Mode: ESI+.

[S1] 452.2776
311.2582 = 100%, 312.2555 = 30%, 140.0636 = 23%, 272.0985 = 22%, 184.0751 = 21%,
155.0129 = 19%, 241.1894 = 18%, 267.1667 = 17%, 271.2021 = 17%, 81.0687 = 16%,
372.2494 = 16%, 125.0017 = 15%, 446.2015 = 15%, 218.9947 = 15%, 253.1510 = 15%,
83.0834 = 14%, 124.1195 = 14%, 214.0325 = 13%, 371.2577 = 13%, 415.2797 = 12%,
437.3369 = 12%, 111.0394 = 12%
Best ion formula, uncertain: C21H43NO7P+. RT 6.7 min.

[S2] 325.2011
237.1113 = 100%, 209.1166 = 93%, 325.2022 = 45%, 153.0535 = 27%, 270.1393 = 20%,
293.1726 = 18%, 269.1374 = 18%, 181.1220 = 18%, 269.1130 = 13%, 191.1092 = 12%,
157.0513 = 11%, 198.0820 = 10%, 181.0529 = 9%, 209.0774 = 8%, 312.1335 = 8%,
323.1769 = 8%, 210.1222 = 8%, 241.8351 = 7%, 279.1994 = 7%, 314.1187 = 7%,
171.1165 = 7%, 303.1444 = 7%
Best ion formula, uncertain: C18H29O5+. RT 6.8 min.
Peak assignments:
325.2022: C18H29O5+ (precursor)
269.1374: C14H21O5+ (C4H8 lost)
237.1113: C13H17O4+ (C5H12O lost)
209.1166: C12H17O3+ (C6H12O2 lost)
181.1220: C11H17O2+ (C7H12O3 lost)
171.1165: C13H15+ (C5H14O5 lost)
153.0535: C8H9O3+ (C10H20O2 lost)

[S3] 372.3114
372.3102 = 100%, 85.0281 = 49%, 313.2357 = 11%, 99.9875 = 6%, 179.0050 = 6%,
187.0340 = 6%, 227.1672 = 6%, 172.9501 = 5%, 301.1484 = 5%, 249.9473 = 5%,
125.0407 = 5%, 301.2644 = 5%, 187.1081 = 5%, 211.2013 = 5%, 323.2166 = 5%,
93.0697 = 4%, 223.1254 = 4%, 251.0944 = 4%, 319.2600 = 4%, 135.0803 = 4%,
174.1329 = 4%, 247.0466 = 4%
Best ion formula, uncertain: C21H42NO4+. Likely class: Fatty Acyls. RT 6.8 min.
Peak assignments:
372.3102: C21H42NO4+ (precursor)
313.2357: C18H33O4+ (C3H9N lost)
135.0803: C9H11O+
93.0697: C7H9+
85.0281: C4H5O2+

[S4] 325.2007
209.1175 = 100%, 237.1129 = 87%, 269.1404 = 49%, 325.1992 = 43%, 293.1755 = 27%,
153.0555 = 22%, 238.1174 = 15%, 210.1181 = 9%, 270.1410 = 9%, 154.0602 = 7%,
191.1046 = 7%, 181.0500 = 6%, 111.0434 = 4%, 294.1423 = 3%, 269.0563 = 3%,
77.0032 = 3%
Best ion formula, uncertain: C18H29O5+. This scan alone may not settle the call. RT 6.8 min.

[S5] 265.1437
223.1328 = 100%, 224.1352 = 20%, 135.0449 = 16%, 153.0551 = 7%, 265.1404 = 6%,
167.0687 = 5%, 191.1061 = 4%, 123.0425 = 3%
Ion C15H21O4+, likely [M+H]+ of C15H20O4; structure open. This scan alone may not settle the call. RT 6.8 min.
Peak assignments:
265.1404: C15H21O4+ (precursor)
223.1328: C13H19O3+ (C2H2O lost)
191.1061: C12H15O2+ (C3H6O2 lost)
153.0551: C8H9O3+ (C7H12O lost)

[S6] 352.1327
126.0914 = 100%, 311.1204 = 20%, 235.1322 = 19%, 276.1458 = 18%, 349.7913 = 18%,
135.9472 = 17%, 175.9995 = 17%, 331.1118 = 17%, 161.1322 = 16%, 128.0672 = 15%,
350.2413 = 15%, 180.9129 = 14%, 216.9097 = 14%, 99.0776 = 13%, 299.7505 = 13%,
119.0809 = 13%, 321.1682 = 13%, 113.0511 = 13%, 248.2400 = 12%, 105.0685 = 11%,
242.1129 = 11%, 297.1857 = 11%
Best ion formula, uncertain: C16H22N3O4S+. RT 6.7 min.

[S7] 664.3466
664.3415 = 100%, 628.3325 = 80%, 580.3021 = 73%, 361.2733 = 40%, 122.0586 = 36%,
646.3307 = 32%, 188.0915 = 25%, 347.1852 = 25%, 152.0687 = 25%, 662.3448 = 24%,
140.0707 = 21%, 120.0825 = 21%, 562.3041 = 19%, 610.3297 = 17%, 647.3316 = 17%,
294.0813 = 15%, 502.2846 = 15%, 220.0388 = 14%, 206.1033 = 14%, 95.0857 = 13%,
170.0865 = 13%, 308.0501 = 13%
Best ion formula, uncertain: C31H55NO12P+. This scan alone may not settle the call. RT 6.8 min.

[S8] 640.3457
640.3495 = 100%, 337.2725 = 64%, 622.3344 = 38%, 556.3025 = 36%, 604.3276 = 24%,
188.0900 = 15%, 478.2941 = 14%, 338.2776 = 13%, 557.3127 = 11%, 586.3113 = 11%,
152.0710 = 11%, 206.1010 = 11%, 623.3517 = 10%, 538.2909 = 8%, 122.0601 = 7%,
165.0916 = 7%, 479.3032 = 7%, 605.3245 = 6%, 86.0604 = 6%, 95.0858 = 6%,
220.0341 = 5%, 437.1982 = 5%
Neutral losses: H2O to 622.3344, 3 H2O to 586.3113. Small ions: 122.0601 C7H8NO+, 95.0858 C7H11+. RT 6.8 min.

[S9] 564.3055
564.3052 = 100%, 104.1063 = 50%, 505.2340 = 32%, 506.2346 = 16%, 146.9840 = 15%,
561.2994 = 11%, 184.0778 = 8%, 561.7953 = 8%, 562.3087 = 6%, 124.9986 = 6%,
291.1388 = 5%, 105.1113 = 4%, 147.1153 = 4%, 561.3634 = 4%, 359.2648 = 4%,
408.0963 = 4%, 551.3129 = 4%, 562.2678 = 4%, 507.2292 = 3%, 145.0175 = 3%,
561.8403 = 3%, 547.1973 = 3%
A weak lead: LPC 20:5, C28H48NO7P, [M+Na]+. RT 6.6 min.

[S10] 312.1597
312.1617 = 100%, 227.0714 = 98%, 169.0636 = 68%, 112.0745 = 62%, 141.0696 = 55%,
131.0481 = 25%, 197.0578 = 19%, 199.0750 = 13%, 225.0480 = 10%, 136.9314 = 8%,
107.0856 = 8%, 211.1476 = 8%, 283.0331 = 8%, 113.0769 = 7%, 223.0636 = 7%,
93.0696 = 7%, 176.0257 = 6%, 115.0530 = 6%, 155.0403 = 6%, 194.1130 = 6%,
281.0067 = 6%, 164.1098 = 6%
Small ions: 141.0696 C11H9+, 107.0856 C8H11+, 93.0696 C7H9+. RT 6.7 min.

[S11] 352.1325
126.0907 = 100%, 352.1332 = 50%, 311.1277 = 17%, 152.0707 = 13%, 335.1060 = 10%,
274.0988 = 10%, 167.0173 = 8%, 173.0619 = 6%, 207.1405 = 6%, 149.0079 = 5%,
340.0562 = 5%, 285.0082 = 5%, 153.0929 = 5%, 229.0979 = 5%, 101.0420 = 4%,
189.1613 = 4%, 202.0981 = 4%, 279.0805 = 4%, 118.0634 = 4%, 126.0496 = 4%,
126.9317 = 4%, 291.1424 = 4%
Ion C16H22N3O4S+, likely [M+H]+ of C16H21N3O4S; structure open. Likely class: Benzene and substituted derivatives. RT 6.6 min.
Candidates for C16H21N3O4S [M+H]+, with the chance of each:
CCC1=C(C)CN(C(=O)NCCc2ccc(S(N)(=O)=O)cc2)C1=O 0.38
CCC1=C(C)CN(C(=O)NCCc2ccccc2S(N)(=O)=O)C1=O 0.09
CCC1=C(C)CN(C(=O)NCCc2cccc(S(N)(=O)=O)c2)C1=O 0.06
other 0.47
Peak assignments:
352.1332: C16H22N3O4S+ (precursor)
335.1060: C16H19N2O4S+ (NH3 lost)
173.0619: C8H13O2S+ (C8H9N3O2 lost)
152.0707: C8H10NO2+
126.0907: C7H12NO+
101.0420: C5H9S+

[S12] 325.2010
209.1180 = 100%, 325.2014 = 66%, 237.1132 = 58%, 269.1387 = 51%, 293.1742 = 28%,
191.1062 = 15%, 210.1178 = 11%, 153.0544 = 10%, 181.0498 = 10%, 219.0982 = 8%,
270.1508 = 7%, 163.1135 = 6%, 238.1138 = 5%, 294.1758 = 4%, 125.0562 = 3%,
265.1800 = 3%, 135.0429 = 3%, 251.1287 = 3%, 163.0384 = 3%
Best ion formula, uncertain: C18H29O5+. This scan alone may not settle the call. RT 6.8 min.

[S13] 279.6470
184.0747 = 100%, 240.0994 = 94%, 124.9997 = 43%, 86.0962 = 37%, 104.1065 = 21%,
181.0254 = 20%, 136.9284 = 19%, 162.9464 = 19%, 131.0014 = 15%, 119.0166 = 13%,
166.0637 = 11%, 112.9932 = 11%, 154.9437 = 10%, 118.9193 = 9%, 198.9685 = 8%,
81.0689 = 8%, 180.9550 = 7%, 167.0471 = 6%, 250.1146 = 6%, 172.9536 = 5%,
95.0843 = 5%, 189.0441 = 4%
No annotation. RT 6.9 min.

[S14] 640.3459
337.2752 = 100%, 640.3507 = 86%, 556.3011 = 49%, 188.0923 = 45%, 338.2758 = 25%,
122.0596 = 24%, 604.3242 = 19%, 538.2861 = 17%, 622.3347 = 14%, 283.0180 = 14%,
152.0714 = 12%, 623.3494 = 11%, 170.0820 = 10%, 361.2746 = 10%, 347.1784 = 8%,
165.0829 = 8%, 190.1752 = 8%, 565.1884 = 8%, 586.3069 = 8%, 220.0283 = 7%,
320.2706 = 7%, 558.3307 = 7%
Neutral losses: H2O to 622.3347, 2 H2O to 604.3242. Small ions: 122.0596 C7H8NO+. RT 6.8 min.

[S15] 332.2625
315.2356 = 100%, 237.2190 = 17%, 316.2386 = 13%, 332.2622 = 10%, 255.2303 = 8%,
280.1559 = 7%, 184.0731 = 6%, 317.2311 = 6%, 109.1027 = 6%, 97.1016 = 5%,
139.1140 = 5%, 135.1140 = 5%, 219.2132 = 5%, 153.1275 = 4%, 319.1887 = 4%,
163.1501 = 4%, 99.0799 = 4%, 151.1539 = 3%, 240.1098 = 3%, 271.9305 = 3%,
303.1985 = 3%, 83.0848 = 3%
Best ion formula, uncertain: C18H38NO2S+. This scan alone may not settle the call. RT 6.9 min.

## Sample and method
Sample origin: Homo sapiens
Mass spectrometer: maXis 4G
Study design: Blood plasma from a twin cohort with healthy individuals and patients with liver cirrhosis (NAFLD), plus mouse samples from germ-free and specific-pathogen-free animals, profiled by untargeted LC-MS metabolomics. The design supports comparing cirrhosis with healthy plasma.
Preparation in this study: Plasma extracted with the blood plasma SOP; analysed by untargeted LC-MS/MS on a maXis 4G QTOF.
Clinical group: liver cirrhosis
Material: blood plasma
Project: Nobel twin study blood plasma
Repository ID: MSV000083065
